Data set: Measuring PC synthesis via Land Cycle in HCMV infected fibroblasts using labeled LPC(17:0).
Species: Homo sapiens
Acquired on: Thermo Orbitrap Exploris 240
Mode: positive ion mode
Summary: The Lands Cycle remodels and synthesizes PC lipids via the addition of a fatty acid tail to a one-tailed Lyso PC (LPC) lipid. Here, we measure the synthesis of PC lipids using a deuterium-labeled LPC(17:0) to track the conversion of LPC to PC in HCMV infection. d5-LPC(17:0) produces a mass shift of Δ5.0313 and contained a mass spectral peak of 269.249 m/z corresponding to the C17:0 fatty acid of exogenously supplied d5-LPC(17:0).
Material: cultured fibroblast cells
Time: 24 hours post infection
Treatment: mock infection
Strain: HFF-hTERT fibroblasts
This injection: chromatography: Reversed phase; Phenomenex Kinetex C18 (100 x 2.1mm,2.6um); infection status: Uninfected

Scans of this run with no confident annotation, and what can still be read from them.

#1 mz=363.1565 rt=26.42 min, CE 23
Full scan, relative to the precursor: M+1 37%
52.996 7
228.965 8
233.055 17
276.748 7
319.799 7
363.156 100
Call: Tentative composition C21H24NaO4+. This ion alone may not settle the call.

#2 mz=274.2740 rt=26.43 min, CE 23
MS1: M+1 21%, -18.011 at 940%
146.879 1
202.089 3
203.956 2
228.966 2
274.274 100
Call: Tentative composition C16H36NO2+.

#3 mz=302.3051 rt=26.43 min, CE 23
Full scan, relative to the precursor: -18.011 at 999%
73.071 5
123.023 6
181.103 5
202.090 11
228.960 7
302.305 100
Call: Tentative composition C18H40NO2+.

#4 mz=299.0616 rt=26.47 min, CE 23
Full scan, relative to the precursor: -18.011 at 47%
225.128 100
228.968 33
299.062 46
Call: Tentative composition C20H12OP+. May be an in-source fragment.

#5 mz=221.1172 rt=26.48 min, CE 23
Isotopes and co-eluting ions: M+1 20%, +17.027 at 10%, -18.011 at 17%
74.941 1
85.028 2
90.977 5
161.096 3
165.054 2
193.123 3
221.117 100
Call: Ion formula C13H17O3+; adduct and structure open. A better scan would help confirm this.
Annotated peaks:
- 221.117 = C13H17O3+ (precursor)
- 193.123 = C12H17O2+
- 165.054 = C9H9O3+
- 161.096 = C11H13O+
- 85.028 = C4H5O2+

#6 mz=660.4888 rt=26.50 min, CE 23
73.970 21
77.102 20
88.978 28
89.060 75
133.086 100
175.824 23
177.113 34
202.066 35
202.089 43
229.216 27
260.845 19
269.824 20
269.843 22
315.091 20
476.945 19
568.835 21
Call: Tentatively CCCCCCCCCCOCCOCCOCCOCCOCCOCCOCCOCCOCCOCCOCCO or a related isomer (C32H66O12, [M+NH4]+).

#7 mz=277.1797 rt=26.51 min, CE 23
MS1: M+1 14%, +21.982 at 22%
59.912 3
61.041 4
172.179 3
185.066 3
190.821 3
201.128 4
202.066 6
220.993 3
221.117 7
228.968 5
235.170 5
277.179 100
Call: Tentative composition C17H25O3+.

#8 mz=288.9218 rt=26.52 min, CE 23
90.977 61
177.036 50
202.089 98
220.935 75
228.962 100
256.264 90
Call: Likely inorganic or metal-containing ion. A better scan would help confirm this.

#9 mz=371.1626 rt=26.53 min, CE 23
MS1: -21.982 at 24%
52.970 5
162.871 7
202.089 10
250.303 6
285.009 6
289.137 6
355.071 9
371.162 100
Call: Likely siloxane background ion. A better scan would help confirm this.

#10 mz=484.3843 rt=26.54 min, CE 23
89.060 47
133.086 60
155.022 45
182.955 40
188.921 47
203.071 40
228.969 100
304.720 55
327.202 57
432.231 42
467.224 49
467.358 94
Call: Tentative composition C24H54NO8+. A better scan would help confirm this. The spectrum may be mixed.

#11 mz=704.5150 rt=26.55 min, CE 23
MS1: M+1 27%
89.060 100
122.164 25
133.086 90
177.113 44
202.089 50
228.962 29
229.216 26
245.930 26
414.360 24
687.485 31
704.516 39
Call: Tentative composition C34H74NO13+.
Annotated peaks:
- 704.516 = C34H74NO13+ (precursor)
- 229.216 = C14H29O2+
- 177.113 = C8H17O4+
- 133.086 = C6H13O3+
- 89.060 = C4H9O2+
Ranked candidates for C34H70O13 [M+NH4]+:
- CCCCCCCCCCOCCOCCOCCOCCOCCOCCOCCOCCOCCOCCOCCOCCO 0.19
- something else 0.81

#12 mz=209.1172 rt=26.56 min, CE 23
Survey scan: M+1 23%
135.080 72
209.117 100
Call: Ion C12H17O3+, likely [M+H]+ of C12H16O3; structure open.
Annotated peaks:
- 209.117 = C12H17O3+ (precursor)
- 135.080 = C9H11O+

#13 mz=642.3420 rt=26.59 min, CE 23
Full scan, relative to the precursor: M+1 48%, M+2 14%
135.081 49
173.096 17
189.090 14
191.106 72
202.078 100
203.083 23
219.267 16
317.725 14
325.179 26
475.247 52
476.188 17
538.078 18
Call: Tentatively CC(C)(c1ccc(OCC(O)COc2ccc(C(C)(C)c3ccc(OCC4CO4)cc3)cc2)cc1)c1ccc(OCC2CO2)cc1 (C39H44O7, [M+NH4]+).
Annotated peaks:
- 475.247 = C30H35O5+
- 325.179 = C21H25O3+
- 202.078 = C16H10+•
- 191.106 = C12H15O2+
- 189.090 = C12H13O2+
- 173.096 = C12H13O+
- 135.081 = C9H11O+
Ranked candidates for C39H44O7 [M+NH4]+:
- CC(C)(c1ccc(OCC(O)COc2ccc(C(C)(C)c3ccc(OCC4CO4)cc3)cc2)cc1)c1ccc(OCC2CO2)cc1 0.55
- something else 0.45

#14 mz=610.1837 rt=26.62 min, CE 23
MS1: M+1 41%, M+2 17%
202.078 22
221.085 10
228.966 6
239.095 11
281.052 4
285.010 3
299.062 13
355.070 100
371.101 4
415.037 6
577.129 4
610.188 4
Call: Likely siloxane background ion.

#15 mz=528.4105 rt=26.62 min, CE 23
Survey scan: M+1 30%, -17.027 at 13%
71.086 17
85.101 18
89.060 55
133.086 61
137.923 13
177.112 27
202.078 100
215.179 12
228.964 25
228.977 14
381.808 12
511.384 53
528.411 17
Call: Ion C26H58NO9+, likely [M+NH4]+ of C26H54O9; structure open.
Annotated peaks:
- 528.411 = C26H58NO9+ (precursor)
- 511.384 = C26H55O9+
- 215.179 = C16H23+
- 177.112 = C8H17O4+
- 133.086 = C6H13O3+
- 89.060 = C4H9O2+
- 85.101 = C6H13+
- 71.086 = C5H11+
Ranked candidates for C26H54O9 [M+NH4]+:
- CCCCCCCCCCOCCOCCOCCOCCOCCOCCOCCOCCO 0.49
- CC(C)CCCCCCCOCCOCCOCCOCCOCCOCCOCCOCCO 0.04
- something else 0.47

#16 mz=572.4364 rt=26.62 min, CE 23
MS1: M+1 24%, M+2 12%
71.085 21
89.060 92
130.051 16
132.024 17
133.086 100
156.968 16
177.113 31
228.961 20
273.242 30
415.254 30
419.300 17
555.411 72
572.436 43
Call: Tentatively CCCCCCCCCCOCCOCCOCCOCCOCCOCCOCCOCCOCCO or a related isomer (C28H58O10, [M+NH4]+).
Annotated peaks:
- 572.436 = C28H62NO10+ (precursor)
- 555.411 = C28H59O10+
- 415.254 = C18H39O10+
- 273.242 = C16H33O3+
- 177.113 = C8H17O4+
- 133.086 = C6H13O3+
- 89.060 = C4H9O2+
- 71.085 = C5H11+
Ranked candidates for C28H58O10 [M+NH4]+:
- CCCCCCCCCCOCCOCCOCCOCCOCCOCCOCCOCCOCCO 0.53
- CC(C)CCCCCCCOCCOCCOCCOCCOCCOCCOCCOCCOCCO 0.04
- something else 0.43
